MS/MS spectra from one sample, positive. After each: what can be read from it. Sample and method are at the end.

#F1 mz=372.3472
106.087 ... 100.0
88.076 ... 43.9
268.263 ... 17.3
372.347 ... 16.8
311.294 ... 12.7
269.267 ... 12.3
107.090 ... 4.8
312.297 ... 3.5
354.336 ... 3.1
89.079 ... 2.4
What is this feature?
Tentatively N,N-bis(2-hydroxyethyl)octadecanamide, CCCCCCCCCCCCCCCCCC(=O)N(CCO)CCO or a related isomer (C22H45NO3, [M+H]+). Class: Fatty Acyls. Estimated probability 0.68. RT = 348 s.
Peak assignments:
372.347 C22H46NO3+ precursor
311.294 C20H39O2+
268.263 C17H34NO+
106.087 C4H12NO2+
88.076 C4H10NO+
Possible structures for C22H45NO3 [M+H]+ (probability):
N,N-bis(2-hydroxyethyl)octadecanamide, CCCCCCCCCCCCCCCCCC(=O)N(CCO)CCO, p=68%
not listed, p=32%

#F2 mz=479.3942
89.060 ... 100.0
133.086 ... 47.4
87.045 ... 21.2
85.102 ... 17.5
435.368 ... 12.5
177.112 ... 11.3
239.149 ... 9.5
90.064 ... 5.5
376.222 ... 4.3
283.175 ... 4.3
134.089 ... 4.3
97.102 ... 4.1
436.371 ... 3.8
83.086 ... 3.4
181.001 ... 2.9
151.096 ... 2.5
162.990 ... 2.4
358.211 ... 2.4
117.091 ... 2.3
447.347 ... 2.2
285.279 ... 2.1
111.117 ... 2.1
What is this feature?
Tentatively 3,6,9,12,15,18-Hexaoxadotriacontan-1-ol, CCCCCCCCCCCCCCOCCOCCOCCOCCOCCOCCO or a related isomer (C26H54O7, [M+H]+). Estimated probability 0.56. RT = 348 s.
Peak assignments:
435.368 C24H51O6+
283.175 C12H27O7+
239.149 C10H23O6+
97.102 C7H13+
87.045 C4H7O2+
85.102 C6H13+
Possible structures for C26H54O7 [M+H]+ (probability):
3,6,9,12,15,18-Hexaoxadotriacontan-1-ol, CCCCCCCCCCCCCCOCCOCCOCCOCCOCCOCCO, p=56%
not listed, p=44%

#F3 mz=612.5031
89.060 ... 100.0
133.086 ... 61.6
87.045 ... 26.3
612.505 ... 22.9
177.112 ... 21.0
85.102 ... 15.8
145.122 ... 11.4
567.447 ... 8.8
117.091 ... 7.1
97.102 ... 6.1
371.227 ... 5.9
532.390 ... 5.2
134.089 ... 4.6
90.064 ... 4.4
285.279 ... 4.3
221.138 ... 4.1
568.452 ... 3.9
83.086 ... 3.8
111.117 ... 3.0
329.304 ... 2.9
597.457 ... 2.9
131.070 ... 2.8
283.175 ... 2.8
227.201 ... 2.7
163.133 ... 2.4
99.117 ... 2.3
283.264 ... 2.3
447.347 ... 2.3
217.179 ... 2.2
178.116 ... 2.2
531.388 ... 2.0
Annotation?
Tentatively CCCCCCCCCCCCCCCCOCCOCCOCCOCCOCCOCCOCCOCCO or a related isomer (C32H66O9, [M+NH4]+). Estimated probability 0.52. RT = 346 s.
Peak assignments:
612.505 C32H70NO9+ precursor
567.447 C30H63O9+
371.227 C16H35O9+
285.279 C18H37O2+
145.122 C8H17O2+
117.091 C6H13O2+
97.102 C7H13+
87.045 C4H7O2+
85.102 C6H13+
Possible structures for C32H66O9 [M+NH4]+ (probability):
CCCCCCCCCCCCCCCCOCCOCCOCCOCCOCCOCCOCCOCCO, p=39%
not listed, p=61%

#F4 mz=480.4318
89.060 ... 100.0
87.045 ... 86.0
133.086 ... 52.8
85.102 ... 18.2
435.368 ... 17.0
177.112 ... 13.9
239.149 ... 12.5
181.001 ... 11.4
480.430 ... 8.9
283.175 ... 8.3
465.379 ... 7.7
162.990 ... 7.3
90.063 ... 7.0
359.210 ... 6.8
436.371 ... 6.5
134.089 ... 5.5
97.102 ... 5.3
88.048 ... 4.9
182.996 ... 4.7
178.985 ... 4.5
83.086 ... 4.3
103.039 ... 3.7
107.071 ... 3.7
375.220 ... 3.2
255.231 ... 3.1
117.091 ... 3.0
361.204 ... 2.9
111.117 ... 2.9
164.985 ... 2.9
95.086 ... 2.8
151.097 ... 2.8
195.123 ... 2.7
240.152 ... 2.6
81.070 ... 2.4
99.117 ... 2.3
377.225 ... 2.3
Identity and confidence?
By mass alone: 133.086 C6H13O3+, 97.102 C7H13+, 89.060 C4H9O2+, 87.045 C4H7O2+, 85.102 C6H13+. Possible markers: 133.086 (polyethylene glycol unit), 89.060 (polyethylene glycol unit). No confident formula. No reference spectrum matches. RT = 349 s

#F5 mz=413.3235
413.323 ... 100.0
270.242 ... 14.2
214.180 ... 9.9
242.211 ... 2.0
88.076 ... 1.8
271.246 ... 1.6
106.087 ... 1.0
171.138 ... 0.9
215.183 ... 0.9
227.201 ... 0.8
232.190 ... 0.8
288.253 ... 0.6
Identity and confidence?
The ion is C22H46NaO5+. This ion alone may not settle the call. RT = 348 s

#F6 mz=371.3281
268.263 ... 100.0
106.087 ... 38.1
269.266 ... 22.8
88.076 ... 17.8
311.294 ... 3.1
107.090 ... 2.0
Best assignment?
By mass alone: 106.087 C4H12NO2+, 88.076 C4H10NO+. No confident formula. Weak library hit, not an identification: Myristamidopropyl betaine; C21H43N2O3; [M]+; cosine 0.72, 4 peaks. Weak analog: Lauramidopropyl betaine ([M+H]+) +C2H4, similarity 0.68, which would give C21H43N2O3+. RT = 350 s

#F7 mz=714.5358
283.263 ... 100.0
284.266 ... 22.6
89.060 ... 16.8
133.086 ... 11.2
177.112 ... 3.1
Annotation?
[M+NH4]+ of C36H72O12; probably CCCCCCCCCCCCCCCC(=O)OCCOCCOCCOCCOCCOCCOCCOCCOCCOCCO or a near isomer. Estimated probability 0.74. RT = 349 s.
Peak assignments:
283.263 C18H35O2+
133.086 C6H13O3+
89.060 C4H9O2+
Possible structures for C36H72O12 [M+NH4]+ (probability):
CCCCCCCCCCCCCCCC(=O)OCCOCCOCCOCCOCCOCCOCCOCCOCCOCCO, p=74%
not listed, p=26%

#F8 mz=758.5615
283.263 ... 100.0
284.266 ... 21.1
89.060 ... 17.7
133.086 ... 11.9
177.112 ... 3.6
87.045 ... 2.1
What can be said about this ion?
[M+NH4]+ of C38H76O13; probably CCCCCCCCCCCCCCCC(=O)OCCOCCOCCOCCOCCOCCOCCOCCOCCOCCOCCO or a near isomer. Estimated probability 0.72. RT = 348 s.
Peak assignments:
283.263 C18H35O2+
133.086 C6H13O3+
89.060 C4H9O2+
Possible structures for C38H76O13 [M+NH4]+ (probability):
CCCCCCCCCCCCCCCC(=O)OCCOCCOCCOCCOCCOCCOCCOCCOCCOCCOCCO, p=72%
not listed, p=28%

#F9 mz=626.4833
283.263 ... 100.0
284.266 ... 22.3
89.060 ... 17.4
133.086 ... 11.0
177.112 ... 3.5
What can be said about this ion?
[M+NH4]+ of C32H64O10; probably CCCCCCCCCCCCCCCC(=O)OCCOCCOCCOCCOCCOCCOCCOCCO or a near isomer. Estimated probability 0.79. RT = 350 s.
Peak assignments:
283.263 C18H35O2+
133.086 C6H13O3+
89.060 C4H9O2+
Possible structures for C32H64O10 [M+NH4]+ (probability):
CCCCCCCCCCCCCCCC(=O)OCCOCCOCCOCCOCCOCCOCCOCCO, p=79%
not listed, p=21%

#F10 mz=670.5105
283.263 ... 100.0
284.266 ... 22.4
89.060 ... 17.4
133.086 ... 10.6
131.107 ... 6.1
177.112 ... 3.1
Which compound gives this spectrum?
[M+NH4]+ of C34H68O11; probably CCCCCCCCCCCCCCCC(=O)OCCOCCOCCOCCOCCOCCOCCOCCOCCO or a near isomer. Class: Fatty Acyls. Estimated probability 0.73. RT = 349 s.
Peak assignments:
283.263 C18H35O2+
133.086 C6H13O3+
131.107 C7H15O2+
89.060 C4H9O2+
Possible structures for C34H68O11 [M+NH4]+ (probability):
CCCCCCCCCCCCCCCC(=O)OCCOCCOCCOCCOCCOCCOCCOCCOCCO, p=73%
not listed, p=27%

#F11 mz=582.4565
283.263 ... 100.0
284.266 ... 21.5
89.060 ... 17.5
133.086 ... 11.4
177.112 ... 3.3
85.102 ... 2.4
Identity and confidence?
[M+NH4]+ of C30H60O9; probably CCCCCCCCCCCCCCCC(=O)OCCOCCOCCOCCOCCOCCOCCO or a near isomer. Estimated probability 0.75. RT = 350 s.
Peak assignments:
283.263 C18H35O2+
133.086 C6H13O3+
89.060 C4H9O2+
Possible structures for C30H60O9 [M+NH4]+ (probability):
CCCCCCCCCCCCCCCC(=O)OCCOCCOCCOCCOCCOCCOCCO, p=75%
not listed, p=25%

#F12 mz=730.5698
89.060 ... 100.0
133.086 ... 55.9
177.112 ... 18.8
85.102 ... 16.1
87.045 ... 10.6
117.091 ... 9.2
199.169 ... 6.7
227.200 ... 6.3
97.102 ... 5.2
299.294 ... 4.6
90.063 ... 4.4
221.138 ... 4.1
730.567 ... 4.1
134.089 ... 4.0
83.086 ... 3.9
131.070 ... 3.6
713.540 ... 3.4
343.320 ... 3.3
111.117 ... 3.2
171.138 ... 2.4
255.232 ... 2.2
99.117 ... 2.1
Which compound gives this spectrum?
Tentatively CCCCCCCCCCCCCCCOCCOCCOCCOCCOCCOCCOCCOCCOCCOCCOCCO or a related isomer (C37H76O12, [M+NH4]+). Class: Organooxygen compounds. Estimated probability 0.52. RT = 351 s.
Peak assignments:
730.567 C37H80NO12+ precursor
299.294 C19H39O2+
227.200 C14H27O2+
221.138 C10H21O5+
199.169 C12H23O2+
177.112 C8H17O4+
133.086 C6H13O3+
117.091 C6H13O2+
97.102 C7H13+
89.060 C4H9O2+
87.045 C4H7O2+
85.102 C6H13+
Possible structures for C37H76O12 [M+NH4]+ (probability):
CCCCCCCCCCCCCCCOCCOCCOCCOCCOCCOCCOCCOCCOCCOCCOCCO, p=41%
not listed, p=59%

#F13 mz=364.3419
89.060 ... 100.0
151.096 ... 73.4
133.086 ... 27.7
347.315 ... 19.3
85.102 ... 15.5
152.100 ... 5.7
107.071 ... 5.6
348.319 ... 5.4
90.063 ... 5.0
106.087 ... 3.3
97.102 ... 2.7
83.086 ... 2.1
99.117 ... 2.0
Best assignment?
Tentatively 2-[2-(2-tetradecoxyethoxy)ethoxy]ethanol, CCCCCCCCCCCCCCOCCOCCOCCO or a related isomer (C20H42O4, [M+NH4]+). Estimated probability 0.61. RT = 348 s.
Peak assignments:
347.315 C20H43O4+
151.096 C6H15O4+
107.071 C4H11O3+
85.102 C6H13+
Possible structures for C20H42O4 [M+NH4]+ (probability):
2-[2-(2-tetradecoxyethoxy)ethoxy]ethanol, CCCCCCCCCCCCCCOCCOCCOCCO, p=61%
not listed, p=39%

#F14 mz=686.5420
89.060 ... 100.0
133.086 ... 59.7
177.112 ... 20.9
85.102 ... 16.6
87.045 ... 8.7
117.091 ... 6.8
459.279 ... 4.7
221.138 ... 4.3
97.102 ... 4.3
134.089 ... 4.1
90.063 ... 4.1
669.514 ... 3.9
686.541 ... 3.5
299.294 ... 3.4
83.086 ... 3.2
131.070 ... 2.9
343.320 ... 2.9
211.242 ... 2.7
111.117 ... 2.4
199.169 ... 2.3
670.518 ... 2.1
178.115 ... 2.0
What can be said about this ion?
Tentatively CCCCCCCCCCCCCCCOCCOCCOCCOCCOCCOCCOCCOCCOCCOCCO or a related isomer (C35H72O11, [M+NH4]+). Class: Organooxygen compounds. Estimated probability 0.52. RT = 350 s.
Peak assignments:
686.541 C35H76NO11+ precursor
459.279 C20H43O11+
221.138 C10H21O5+
177.112 C8H17O4+
133.086 C6H13O3+
117.091 C6H13O2+
97.102 C7H13+
89.060 C4H9O2+
87.045 C4H7O2+
85.102 C6H13+
Possible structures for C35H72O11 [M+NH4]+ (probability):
CCCCCCCCCCCCCCCOCCOCCOCCOCCOCCOCCOCCOCCOCCOCCO, p=40%
not listed, p=60%

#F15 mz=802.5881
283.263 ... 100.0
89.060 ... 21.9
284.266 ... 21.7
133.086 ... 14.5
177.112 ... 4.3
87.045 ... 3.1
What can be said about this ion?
[M+NH4]+ of C40H80O14; probably CCCCCCCCCCCCCCCC(=O)OCCOCCOCCOCCOCCOCCOCCOCCOCCOCCOCCOCCO or a near isomer. Estimated probability 0.72. RT = 348 s.
Peak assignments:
283.263 C18H35O2+
177.112 C8H17O4+
133.086 C6H13O3+
89.060 C4H9O2+
Possible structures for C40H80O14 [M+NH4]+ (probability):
CCCCCCCCCCCCCCCC(=O)OCCOCCOCCOCCOCCOCCOCCOCCOCCOCCOCCOCCO, p=72%
not listed, p=28%

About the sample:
Source: Homo sapiens
Instrument: Q Exactive
Preparation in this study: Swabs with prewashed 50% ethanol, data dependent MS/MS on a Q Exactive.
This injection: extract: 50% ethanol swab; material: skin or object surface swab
Data set: MS Group 4 Person 4.1 through 4.4
